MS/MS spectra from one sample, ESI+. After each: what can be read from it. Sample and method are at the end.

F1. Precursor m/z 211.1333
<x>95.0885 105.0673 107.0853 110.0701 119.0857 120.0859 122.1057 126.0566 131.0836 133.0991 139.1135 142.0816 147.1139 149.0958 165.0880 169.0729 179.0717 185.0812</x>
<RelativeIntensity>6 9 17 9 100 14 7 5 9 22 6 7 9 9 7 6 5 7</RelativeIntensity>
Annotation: Best ion formula, uncertain: C12H19O3+. tR 180 s.
Peaks: 149.0958 C10H13O+ | 119.0857 C9H11+ | 107.0853 C8H11+

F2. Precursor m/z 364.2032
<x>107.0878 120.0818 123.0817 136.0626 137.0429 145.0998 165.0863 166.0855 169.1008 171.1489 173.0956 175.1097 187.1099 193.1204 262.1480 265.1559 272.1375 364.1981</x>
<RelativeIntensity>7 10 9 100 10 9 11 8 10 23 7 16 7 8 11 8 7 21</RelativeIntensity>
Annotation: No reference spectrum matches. Formula: undetermined. Low-mass fragments fit 169.1008 C13H13+. tR 180 s.

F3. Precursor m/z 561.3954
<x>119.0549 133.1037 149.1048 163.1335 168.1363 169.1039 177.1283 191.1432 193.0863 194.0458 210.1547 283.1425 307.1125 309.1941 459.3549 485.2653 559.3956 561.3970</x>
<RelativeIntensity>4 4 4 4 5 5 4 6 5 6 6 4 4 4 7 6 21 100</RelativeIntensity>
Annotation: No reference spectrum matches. Formula: undetermined. Low-mass fragments fit 163.1335 C8H19O3+. tR 406 s.

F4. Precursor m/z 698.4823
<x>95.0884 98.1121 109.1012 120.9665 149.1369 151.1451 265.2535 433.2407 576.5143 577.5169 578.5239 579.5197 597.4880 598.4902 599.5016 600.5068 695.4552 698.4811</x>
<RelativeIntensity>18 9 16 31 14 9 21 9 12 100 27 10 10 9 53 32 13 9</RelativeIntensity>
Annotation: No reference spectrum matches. Formula: undetermined. Neutral losses: H3PO4 to 600.5068. Low-mass fragments fit 109.1012 C8H13+. tR 726 s.

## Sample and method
Organism: Atta texana
Mass spectrometer: maXis
Sample: method: C18 reversed phase LC, maXis Q-TOF, ESI positive; setting: fungus garden layer A; extract: dichloromethane-methanol (2:1); material: fungus garden
Title: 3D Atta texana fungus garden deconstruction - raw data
